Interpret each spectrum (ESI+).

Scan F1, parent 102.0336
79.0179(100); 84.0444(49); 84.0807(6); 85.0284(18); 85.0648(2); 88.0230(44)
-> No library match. Formula: undetermined. Elutes at 122 s.

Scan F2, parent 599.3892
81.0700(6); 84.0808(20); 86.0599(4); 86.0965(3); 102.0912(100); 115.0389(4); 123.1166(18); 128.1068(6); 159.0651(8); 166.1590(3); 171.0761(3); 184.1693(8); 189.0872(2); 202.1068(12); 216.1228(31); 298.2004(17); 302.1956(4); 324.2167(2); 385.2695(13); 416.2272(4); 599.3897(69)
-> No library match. Candidate ion formulas, none certain: C31H55N2O9+ (100% of fragment height). Small ions: 123.1166 C9H15+, 84.0808 C5H10N+, 81.0700 C6H9+. Possible markers: 84.0808 (lysine or pipecolate immonium). Elutes at 123 s.

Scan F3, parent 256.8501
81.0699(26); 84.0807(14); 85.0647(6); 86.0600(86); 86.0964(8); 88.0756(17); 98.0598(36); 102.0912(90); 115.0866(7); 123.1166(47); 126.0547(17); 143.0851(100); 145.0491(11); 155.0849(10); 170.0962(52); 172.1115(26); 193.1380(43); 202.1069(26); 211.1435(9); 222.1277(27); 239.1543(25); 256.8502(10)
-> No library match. Formula: undetermined. Elutes at 124 s.

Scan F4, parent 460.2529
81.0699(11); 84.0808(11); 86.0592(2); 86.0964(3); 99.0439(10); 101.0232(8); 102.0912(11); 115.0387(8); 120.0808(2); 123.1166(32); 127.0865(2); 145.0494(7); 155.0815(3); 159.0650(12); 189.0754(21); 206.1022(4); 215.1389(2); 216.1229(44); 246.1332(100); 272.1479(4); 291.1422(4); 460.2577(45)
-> Ion C22H38NO9+, likely [M+H]+ of C22H37NO9; structure open. Confidence 0.87. Elutes at 127 s.
Annotated peaks: m/z 460.2577 precursor; m/z 291.1422 C13H23O7+; m/z 246.1332 C11H20NO5+; m/z 216.1229 C10H18NO4+; m/z 189.0754 C8H13O5+; m/z 159.0650 C7H11O4+; m/z 145.0494 C6H9O4+; m/z 123.1166 C9H15+; m/z 115.0387 C5H7O3+; m/z 102.0912 C5H12NO+; m/z 101.0232 C4H5O3+; m/z 99.0439 C5H7O2+; m/z 84.0808 C5H10N+; m/z 81.0699 C6H9+
Possible structures for C22H37NO9 [M+H]+ (probability): COC(=O)CCC(=O)OC1CC(C)(C)N(CCOC(=O)CCC(=O)OCCO)C(C)(C)C1 (in silico) (0.20); something else (0.80)

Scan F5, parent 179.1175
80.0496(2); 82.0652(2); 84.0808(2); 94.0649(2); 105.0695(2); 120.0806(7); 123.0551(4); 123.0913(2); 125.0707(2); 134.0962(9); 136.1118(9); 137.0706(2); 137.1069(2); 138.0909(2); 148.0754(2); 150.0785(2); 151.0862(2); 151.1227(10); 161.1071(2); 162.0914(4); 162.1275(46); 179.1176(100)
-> The ion is C10H15N2O+. Elutes at 127 s.

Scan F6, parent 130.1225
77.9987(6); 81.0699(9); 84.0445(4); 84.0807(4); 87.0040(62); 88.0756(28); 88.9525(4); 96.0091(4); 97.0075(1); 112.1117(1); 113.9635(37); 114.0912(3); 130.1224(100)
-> Ion C7H16NO+, likely [M+H]+ of C7H15NO; structure open. Elutes at 129 s.

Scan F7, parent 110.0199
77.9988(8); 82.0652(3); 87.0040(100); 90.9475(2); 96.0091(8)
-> Likely magnesium adduct ion: MgC2H4N3O+. A better scan would help confirm this. Confidence 0.90. Elutes at 132 s.

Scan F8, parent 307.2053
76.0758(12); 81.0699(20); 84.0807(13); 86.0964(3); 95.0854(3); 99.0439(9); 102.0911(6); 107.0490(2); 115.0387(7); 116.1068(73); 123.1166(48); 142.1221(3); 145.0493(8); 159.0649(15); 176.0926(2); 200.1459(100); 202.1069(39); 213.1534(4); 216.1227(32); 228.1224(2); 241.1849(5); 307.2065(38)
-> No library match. Formula: undetermined. Small ions: 123.1166 C9H15+, 84.0807 C5H10N+, 81.0699 C6H9+, 76.0758 C3H10NO+. Elutes at 132 s.

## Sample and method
Organism: Homo sapiens
Mass spectrometer: Q Exactive
Run details: extract: methanol-water (1:1); method: C18 reverse phase, ESI positive, Q Exactive; material: tooth powder; clinical group: no disease reported
Title: phase2 1000 teeth
